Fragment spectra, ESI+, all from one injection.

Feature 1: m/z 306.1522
strong (>30%): 288.1416 [C17H22NOS+] 306.1522 [precursor]
medium (5-30%): 260.1468 [C16H22NS+] 81.0702 [C6H9+] 122.0594 [C7H8NO+] 199.9659 67.0546 [C5H7+] 162.0369 [C9H8NS+] 143.0855 [C11H11+] 289.1448 83.0858 [C6H11+] 109.1006 [C8H13+] 73.9920 276.3120 91.0541 [C7H7+] 56.9200
Assignment: Likely formula C17H23NO2S ([M+H]+, ion C17H24NO2S+). RT 363 s.

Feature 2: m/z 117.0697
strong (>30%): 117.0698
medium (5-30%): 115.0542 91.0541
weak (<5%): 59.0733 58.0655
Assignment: Ion formula C9H9+; adduct and structure open. RT 364 s.

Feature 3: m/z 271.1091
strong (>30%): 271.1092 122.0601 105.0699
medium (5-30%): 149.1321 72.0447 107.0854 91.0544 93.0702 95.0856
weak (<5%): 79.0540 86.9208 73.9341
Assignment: Ion formula C18H16NaO+; adduct and structure open. Another ion of the same compound would help confirm this. RT 364 s.

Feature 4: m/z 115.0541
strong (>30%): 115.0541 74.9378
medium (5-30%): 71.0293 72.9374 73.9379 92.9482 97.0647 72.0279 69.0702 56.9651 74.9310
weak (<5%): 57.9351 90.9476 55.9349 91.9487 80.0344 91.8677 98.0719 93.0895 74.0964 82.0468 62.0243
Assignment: Tentative composition C9H7+. Another ion of the same compound would help confirm this. RT 365 s.

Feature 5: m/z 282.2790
strong (>30%): 282.2786 [precursor] 81.0701 [C6H9+] 122.0600 72.0447 [C3H6NO+] 100.1120 [C6H14N+]
medium (5-30%): 83.0856 [C6H11+] 95.0854 [C7H11+] 123.1167 [C9H15+] 147.1166 [C11H15+] 183.1376 161.1326 69.0702 [C5H9+] 105.0698 [C8H9+] 114.0915 [C6H12NO+] 165.1270 95.0095 213.1626 251.2918 121.1013 [C9H13+] 116.0497 67.0544 [C5H7+] 57.0704 [C4H9+] 55.9909
Assignment: Tentative composition C18H36NO+. RT 367 s.

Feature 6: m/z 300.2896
strong (>30%): 282.2789 [C18H36NO+]
medium (5-30%): 72.0447 [C3H6NO+] 283.2827 223.0752 133.1008 [C10H13+] 91.8648 95.0851 [C7H11+]
weak (<5%): 108.9040 97.1004 [C7H13+]
Assignment: Likely formula C18H37NO2 ([M+H]+, ion C18H38NO2+). RT 368 s.
Chance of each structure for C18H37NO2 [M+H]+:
- 3-dehydro-sphinganine, CCCCCCCCCCCCCCCC(=O)C(N)CO: 0.16
- CCCCCCCCCCCC(O)CC(=O)NCC(C)C (in silico): 0.07
- other: 0.77

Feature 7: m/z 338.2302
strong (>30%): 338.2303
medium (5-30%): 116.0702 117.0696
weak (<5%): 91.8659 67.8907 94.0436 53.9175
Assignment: By mass alone: 117.0696 C9H9+, 116.0702 C5H10NO2+. No formula scored well. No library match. RT 373 s.

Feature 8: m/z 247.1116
strong (>30%): 247.1113 [precursor] 229.1015 [C18H13+] 124.0868 117.0696 [C9H9+] 232.1248 91.0543 [C7H7+] 131.0491 [C9H7O+] 115.0542 [C9H7+] 219.1165 [C17H15+]
medium (5-30%): 205.1016 [C16H13+] 103.0544 [C8H7+] 169.1012 217.1012 [C17H13+] 119.0857 232.0881 [C17H12O+•] 204.0924 [C16H12+•] 218.1065 202.0942 152.8448 206.0352
Assignment: Likely formula C18H14O ([M+H]+, ion C18H15O+). RT 374 s.

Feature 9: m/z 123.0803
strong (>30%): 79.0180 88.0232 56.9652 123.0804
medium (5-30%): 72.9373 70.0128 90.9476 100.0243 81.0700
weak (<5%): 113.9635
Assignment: Likely formula C8H10O ([M+H]+, ion C8H11O+). Some main peaks are unassigned, so the spectrum may be mixed. RT 375 s.

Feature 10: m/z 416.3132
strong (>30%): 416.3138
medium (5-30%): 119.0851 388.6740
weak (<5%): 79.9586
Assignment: Ion formula C24H43NNaO3+; adduct and structure open. Another ion of the same compound would help confirm this. RT 376 s.

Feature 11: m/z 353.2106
strong (>30%): 117.0698 [C9H9+]
medium (5-30%): 247.1779 305.2447 121.0283 [C7H5O2+] 248.1796 115.0544 [C9H7+]
weak (<5%): 86.1027
Assignment: Tentative composition C23H29O3+. RT 376 s.

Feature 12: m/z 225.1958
strong (>30%): 225.1960 [precursor] 100.1119 [C6H14N+] 95.0854 [C7H11+]
medium (5-30%): 183.1167 109.1012 [C8H13+] 81.0700 [C6H9+] 143.0852 169.1014 83.0857 [C6H11+] 143.1177 [C7H15N2O+] 69.0701 [C5H9+] 71.0494 [C4H7O+] 155.0854 57.0703 [C4H9+] 157.1009 74.0601 [C3H8NO+] 55.0546 [C4H7+] 197.1321 86.0601 [C4H8NO+] 57.0341 [C3H5O+] 141.0696 91.0540 [C7H7+] 111.1169 [C8H15+] 191.9048 155.8043 60.0304
Assignment: Tentatively Dicyclohexylurea, O=C(NC1CCCCC1)NC1CCCCC1 (C13H24N2O, [M+H]+). RT 376 s.
Chance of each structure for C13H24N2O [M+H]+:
- Dicyclohexylurea, O=C(NC1CCCCC1)NC1CCCCC1: 0.58
- other: 0.42

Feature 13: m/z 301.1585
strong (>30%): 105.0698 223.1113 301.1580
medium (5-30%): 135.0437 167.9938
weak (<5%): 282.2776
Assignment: Precursor loses C6H6 to 223.1113. Candidate ion formulas, none certain: C22H21O+ 0.73; C14H25N2O3S+ 0.09. If C22H21O+: fragment formulas: 223.1113 C16H15O+, 105.0698 C8H9+. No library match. RT 377 s.

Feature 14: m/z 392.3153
strong (>30%): 392.3162 [precursor]
medium (5-30%): 128.1069 [C7H14NO+] 156.1390 [C9H18NO+] 117.0695 [C9H9+] 142.1225 [C8H16NO+] 113.8712 149.0224 [C8H5O3+] 103.9886 350.3138 293.3642 314.7564 86.0604 [C4H8NO+] 57.0705 [C4H9+]
Assignment: Tentative composition C24H42NO3+. RT 379 s.

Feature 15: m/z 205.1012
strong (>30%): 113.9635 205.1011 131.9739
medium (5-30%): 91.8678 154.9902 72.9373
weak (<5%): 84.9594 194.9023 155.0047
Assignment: Likely inorganic or metal-containing ion. RT 380 s.

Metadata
Species: Marinobacter
Instrument: Q Exactive
Preparation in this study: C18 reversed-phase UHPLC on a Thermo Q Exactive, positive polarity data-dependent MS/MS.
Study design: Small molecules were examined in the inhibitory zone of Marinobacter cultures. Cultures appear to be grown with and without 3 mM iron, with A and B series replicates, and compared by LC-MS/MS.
Dataset: Bacterial inhibitory zone exp 20190118
